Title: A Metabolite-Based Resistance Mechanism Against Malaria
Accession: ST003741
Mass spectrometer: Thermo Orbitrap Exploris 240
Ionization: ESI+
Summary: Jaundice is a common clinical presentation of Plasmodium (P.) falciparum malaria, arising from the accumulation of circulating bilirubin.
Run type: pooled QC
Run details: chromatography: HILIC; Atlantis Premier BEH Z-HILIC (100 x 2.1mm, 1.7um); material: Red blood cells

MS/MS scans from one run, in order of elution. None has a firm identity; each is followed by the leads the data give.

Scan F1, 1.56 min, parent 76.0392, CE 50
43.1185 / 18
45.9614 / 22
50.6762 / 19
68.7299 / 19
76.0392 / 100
Best ion formula, uncertain: C2H6NO2+. This scan alone may not settle the call.

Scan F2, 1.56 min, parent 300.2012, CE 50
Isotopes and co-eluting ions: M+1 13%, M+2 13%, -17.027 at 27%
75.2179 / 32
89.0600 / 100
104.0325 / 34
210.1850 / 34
Best ion formula, uncertain: C12H30NO7+. Estimated probability 0.60.
Annotated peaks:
89.0600 C4H9O2+
Candidates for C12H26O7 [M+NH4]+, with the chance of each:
Hexaethylene glycol, OCCOCCOCCOCCOCCOCCO 37%
none of these 63%

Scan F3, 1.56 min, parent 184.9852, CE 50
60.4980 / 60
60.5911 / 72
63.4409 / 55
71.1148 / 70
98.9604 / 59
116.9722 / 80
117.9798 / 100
Reads as inorganic or metal-containing ion. This scan alone may not settle the call. Estimated probability 0.78.

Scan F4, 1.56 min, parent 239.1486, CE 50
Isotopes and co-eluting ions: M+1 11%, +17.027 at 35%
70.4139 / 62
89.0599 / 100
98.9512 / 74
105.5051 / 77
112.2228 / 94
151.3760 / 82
The ion is C10H23O6+. This scan alone may not settle the call. Some main peaks are unassigned, so the spectrum may be mixed.

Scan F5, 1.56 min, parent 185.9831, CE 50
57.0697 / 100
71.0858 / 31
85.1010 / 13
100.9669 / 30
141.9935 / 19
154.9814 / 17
Reads as inorganic or metal-containing ion. This scan alone may not settle the call. Estimated probability 0.78. The spectrum may be mixed.

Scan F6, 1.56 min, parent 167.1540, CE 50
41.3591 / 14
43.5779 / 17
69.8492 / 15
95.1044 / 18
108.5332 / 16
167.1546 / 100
Best ion formula, uncertain: C10H19N2+. This scan alone may not settle the call.

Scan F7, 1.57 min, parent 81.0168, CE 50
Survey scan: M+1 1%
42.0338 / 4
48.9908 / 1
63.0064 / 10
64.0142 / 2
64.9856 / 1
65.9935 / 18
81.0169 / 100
Losses from the precursor: H2O to 63.0064.

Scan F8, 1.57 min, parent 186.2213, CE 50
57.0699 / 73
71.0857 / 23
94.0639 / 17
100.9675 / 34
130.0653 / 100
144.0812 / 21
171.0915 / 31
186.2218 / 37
Best ion formula, uncertain: C12H28N+.

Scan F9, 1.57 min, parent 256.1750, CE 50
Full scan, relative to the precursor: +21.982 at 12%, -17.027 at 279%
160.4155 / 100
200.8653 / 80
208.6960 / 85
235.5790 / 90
Best ion formula, uncertain: C10H26NO6+. This scan alone may not settle the call. Some main peaks are unassigned, so the spectrum may be mixed.

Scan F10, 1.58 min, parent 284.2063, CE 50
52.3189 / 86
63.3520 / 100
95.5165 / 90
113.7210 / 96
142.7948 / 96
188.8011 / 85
Best ion formula, uncertain: C12H30NO6+. This scan alone may not settle the call. Some main peaks are unassigned, so the spectrum may be mixed.

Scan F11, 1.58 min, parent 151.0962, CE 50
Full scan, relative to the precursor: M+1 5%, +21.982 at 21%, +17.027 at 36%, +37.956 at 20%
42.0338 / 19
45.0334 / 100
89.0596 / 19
[M+H]+ of C6H14O4; best candidate, uncertain: Triethylene glycol, OCCOCCOCCO. Class: Organooxygen compounds. Estimated probability 0.55.
Annotated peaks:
45.0334 C2H5O+
89.0596 C4H9O2+ loss of C2H6O2
Candidates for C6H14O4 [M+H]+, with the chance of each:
Triethylene glycol, OCCOCCOCCO 55%
none of these 45%

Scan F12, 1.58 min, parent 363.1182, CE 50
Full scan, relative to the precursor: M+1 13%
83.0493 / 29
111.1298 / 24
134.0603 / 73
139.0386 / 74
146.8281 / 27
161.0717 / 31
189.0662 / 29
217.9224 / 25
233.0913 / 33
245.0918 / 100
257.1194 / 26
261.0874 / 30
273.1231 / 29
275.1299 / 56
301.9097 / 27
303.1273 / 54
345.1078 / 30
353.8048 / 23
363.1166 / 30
Best ion formula, uncertain: C17H19N2O7+. Estimated probability 0.51.
Annotated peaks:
83.0493 C5H7O+
134.0603 C8H8NO+
139.0386 C7H7O3+
161.0717 C9H9N2O+
189.0662 C10H9N2O2+
233.0913 C12H13N2O3+
245.0918 C13H13N2O3+
261.0874 C13H13N2O4+
273.1231 C15H17N2O3+ loss of C2H2O4
345.1078 C17H17N2O6+ loss of H2O
363.1166 C17H19N2O7+ (precursor)

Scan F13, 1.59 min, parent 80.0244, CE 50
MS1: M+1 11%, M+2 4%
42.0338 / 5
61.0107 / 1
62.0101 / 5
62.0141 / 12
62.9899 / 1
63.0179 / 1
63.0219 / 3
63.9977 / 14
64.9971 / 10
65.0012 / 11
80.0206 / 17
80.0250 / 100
The ion is C2H7OS+. The selected precursor is its M+1 isotope peak.

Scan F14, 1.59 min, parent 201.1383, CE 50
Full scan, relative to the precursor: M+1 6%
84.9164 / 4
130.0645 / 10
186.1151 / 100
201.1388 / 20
Likely formula C13H16N2 ([M+H]+, ion C13H17N2+). Estimated probability 0.85.
Annotated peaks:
130.0645 C9H8N+ loss of C4H9N
186.1151 C12H14N2+•
201.1388 C13H17N2+ (precursor)
Candidates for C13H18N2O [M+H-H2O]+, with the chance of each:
5-MeO-DMT, COc1ccc2[nH]cc(CCN(C)C)c2c1 14%
none of these 86%

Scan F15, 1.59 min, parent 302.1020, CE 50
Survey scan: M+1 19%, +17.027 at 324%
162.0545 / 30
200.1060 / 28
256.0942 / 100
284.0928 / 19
Best ion formula, uncertain: C16H16NO5+.

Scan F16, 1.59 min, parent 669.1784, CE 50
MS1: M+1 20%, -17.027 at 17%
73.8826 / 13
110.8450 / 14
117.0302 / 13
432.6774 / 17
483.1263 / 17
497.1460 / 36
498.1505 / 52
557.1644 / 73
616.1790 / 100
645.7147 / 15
Candidate ion formulas, none certain: C31H34NaO15+, score 0.66. The first would be C31H34O15 as [M+Na]+. Assuming C31H34NaO15+: peaks explained: 557.1644 C28H29O12+, 483.1263 C23H24NaO10+, 117.0302 C6H6NaO+.

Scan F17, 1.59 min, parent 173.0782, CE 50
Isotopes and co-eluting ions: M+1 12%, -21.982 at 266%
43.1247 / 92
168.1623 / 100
The ion is C6H14NaO4+. Another ion of the same compound would help confirm this.

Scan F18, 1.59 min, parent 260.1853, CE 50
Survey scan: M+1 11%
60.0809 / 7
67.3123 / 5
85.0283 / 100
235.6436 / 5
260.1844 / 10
The ion is C13H26NO4+. Estimated probability 0.99.
Annotated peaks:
60.0809 C3H10N+
85.0283 C4H5O2+
260.1844 C13H26NO4+ (precursor)

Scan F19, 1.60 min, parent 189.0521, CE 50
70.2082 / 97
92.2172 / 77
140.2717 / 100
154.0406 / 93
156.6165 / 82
The ion is C6H14KO4+. Another ion of the same compound would help confirm this. Some main peaks are unassigned, so the spectrum may be mixed.

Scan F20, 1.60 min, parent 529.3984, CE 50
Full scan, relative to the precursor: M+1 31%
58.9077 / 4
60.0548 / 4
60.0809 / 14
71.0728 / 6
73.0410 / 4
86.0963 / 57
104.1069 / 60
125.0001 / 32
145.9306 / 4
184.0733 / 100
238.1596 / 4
Unknown.

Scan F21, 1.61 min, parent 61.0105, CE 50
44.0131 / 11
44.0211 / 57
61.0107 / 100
The ion is C2H5S+. Another ion of the same compound would help confirm this.

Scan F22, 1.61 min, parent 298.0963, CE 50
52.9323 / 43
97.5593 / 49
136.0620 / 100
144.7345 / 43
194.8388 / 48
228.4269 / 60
Likely formula C11H15N5O3S ([M+H]+, ion C11H16N5O3S+). Some main peaks are unassigned, so the spectrum may be mixed.
